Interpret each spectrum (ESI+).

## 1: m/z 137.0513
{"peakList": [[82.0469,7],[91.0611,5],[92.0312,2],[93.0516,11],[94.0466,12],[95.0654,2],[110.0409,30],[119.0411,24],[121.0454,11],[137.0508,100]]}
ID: Losses from the precursor: H2O to 119.0411, HCN to 110.0409, HNCO to 94.0466. Observed at 26 s.

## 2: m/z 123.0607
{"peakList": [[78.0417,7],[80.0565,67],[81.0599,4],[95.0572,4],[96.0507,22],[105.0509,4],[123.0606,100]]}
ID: Losses from the precursor: HCN to 96.0507, HNCO to 80.0565. Observed at 27 s.

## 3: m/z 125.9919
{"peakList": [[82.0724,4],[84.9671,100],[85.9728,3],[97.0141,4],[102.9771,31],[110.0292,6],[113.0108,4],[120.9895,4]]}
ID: Likely inorganic or metal-containing ion. Observed at 34 s.

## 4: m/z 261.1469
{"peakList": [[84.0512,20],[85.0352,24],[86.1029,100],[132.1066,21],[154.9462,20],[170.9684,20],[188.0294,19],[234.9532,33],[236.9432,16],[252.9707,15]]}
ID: Losses from the precursor: C5H7NO3 to 132.1066. Observed at 35 s.

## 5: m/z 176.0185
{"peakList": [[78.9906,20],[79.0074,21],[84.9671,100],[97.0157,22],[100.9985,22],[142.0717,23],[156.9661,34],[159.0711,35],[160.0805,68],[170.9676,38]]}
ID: Not annotated. Observed at 37 s.

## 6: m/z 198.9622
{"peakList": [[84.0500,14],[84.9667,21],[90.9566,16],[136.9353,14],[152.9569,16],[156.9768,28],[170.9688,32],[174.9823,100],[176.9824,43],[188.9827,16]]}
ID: Losses from the precursor: CO to 170.9688, CH2O2 to 152.9569. Observed at 41 s.

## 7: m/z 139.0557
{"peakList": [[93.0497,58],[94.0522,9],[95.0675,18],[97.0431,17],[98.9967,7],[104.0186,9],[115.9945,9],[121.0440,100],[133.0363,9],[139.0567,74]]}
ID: Losses from the precursor: CO2 to 95.0675, CH2O2 to 93.0497. Observed at 41 s.

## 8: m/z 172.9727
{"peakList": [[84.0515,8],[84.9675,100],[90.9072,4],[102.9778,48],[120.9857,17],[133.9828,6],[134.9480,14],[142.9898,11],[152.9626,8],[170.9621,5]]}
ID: Likely inorganic or metal-containing ion. Observed at 43 s.

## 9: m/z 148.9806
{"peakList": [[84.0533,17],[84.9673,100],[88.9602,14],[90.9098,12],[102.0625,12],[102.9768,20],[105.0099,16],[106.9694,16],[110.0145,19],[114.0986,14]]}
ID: Losses from the precursor: CH2O2 to 102.9768, C2H4O2 to 88.9602. Observed at 45 s.

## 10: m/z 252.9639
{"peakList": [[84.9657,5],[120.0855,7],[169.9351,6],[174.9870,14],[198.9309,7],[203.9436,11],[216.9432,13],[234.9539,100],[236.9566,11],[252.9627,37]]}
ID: Likely inorganic or metal-containing ion. Observed at 45 s.

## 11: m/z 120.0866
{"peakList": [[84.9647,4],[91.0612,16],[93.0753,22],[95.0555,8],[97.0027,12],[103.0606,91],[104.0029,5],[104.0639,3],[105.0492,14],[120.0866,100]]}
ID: Losses from the precursor: NH3 to 103.0606, HCN to 93.0753. Observed at 46 s.

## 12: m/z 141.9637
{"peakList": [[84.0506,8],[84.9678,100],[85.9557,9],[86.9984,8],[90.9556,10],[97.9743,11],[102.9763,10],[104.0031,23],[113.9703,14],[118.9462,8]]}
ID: Likely inorganic or metal-containing ion. Observed at 46 s.

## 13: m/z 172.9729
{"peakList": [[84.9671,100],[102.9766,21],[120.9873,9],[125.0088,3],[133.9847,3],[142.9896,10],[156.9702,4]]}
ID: Likely inorganic or metal-containing ion. Observed at 46 s.

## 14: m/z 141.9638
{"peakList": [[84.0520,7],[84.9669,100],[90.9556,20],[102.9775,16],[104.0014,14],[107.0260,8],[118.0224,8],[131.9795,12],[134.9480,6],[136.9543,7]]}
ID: Likely inorganic or metal-containing ion. Observed at 47 s.

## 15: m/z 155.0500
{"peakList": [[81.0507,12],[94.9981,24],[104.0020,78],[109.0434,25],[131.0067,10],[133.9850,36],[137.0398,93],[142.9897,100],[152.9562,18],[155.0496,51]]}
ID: Losses from the precursor: H2O to 137.0398, C2H2O3 to 81.0507. Observed at 47 s.

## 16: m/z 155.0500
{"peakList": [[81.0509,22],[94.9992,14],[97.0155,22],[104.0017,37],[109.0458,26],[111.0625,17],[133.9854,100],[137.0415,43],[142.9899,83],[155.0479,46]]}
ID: Losses from the precursor: CH2O2 to 109.0458, C2H2O3 to 81.0509. Observed at 49 s.

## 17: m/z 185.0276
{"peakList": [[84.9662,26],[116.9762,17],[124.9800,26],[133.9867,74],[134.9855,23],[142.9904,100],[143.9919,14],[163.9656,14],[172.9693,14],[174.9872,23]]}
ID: Likely inorganic or metal-containing ion. Observed at 50 s.

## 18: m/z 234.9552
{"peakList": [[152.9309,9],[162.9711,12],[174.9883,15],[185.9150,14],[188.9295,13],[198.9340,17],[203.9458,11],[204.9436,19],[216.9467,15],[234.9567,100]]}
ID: Losses from the precursor: H2O to 216.9467, 2 H2O to 198.9340. Observed at 51 s.

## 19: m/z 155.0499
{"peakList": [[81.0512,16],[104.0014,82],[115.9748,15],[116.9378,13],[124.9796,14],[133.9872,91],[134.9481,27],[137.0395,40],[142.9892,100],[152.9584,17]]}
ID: Losses from the precursor: H2O to 137.0395. Observed at 51 s.

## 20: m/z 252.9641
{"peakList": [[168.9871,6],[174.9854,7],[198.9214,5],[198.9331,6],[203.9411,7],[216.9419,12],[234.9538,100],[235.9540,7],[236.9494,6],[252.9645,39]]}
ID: Likely inorganic or metal-containing ion. Observed at 52 s.

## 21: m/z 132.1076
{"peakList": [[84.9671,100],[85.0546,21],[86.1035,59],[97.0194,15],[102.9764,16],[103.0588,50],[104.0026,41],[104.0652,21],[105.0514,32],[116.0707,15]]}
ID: Losses from the precursor: CH2O2 to 86.1035. Observed at 53 s.

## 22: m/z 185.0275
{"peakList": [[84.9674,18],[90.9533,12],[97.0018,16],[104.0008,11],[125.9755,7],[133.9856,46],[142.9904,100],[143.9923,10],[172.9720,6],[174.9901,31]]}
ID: Likely inorganic or metal-containing ion. Observed at 55 s.

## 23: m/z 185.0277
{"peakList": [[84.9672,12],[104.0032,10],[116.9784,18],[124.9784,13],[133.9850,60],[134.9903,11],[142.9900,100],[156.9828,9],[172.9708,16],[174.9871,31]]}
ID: Likely inorganic or metal-containing ion. Observed at 56 s.

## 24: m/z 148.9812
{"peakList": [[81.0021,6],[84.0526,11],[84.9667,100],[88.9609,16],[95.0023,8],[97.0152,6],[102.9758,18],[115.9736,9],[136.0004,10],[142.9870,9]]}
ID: Likely inorganic or metal-containing ion. This scan alone may not settle the call. Observed at 56 s.

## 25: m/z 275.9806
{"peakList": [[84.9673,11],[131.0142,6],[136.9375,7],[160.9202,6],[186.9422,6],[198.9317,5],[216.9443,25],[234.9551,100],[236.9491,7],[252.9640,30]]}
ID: Likely inorganic or metal-containing ion. This scan alone may not settle the call. Observed at 57 s.

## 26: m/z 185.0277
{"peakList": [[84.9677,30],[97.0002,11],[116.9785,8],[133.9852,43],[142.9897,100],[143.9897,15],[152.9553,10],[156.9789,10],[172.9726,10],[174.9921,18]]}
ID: Likely inorganic or metal-containing ion. Observed at 57 s.

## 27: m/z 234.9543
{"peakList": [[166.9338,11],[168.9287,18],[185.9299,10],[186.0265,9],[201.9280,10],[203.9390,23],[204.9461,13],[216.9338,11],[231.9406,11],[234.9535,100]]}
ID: Losses from the precursor: CH2O to 204.9461. Observed at 57 s.

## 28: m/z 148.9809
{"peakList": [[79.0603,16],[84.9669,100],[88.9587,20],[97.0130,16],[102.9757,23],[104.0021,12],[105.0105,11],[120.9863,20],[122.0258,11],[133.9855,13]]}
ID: Likely inorganic or metal-containing ion. This scan alone may not settle the call. Observed at 57 s.

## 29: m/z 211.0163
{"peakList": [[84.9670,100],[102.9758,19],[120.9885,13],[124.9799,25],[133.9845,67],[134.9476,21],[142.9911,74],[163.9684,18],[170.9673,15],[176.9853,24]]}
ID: Likely inorganic or metal-containing ion. Observed at 58 s.

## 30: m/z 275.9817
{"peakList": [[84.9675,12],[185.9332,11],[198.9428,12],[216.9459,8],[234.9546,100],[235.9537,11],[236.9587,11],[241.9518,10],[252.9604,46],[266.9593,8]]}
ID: Likely inorganic or metal-containing ion. This scan alone may not settle the call. Observed at 58 s.

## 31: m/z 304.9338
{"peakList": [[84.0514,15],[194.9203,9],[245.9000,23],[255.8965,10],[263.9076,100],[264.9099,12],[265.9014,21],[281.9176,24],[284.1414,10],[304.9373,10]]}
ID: Likely inorganic or metal-containing ion. This scan alone may not settle the call. Observed at 58 s.

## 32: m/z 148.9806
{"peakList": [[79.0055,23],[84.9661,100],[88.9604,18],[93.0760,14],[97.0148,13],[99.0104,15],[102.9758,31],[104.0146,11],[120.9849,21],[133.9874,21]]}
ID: Likely inorganic or metal-containing ion. This scan alone may not settle the call. Observed at 59 s.

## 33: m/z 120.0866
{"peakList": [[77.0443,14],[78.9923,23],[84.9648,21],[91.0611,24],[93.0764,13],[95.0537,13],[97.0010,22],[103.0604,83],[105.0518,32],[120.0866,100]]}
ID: Losses from the precursor: NH3 to 103.0604, HCN to 93.0764. Observed at 59 s.

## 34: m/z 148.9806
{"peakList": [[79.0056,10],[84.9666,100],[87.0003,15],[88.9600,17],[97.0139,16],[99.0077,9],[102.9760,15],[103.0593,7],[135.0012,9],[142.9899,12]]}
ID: Likely inorganic or metal-containing ion. This scan alone may not settle the call. Observed at 60 s.

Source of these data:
MS platform: impact
Study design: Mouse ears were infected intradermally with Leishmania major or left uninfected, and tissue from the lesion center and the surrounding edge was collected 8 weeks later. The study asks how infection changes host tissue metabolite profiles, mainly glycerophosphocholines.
Sample: run type: pooled QC; method: aqueous extract, LC-MS positive
Data set: Leishmania major ear infection Apr 2017
Keywords: cutaneous leishmaniasis, ear
Repository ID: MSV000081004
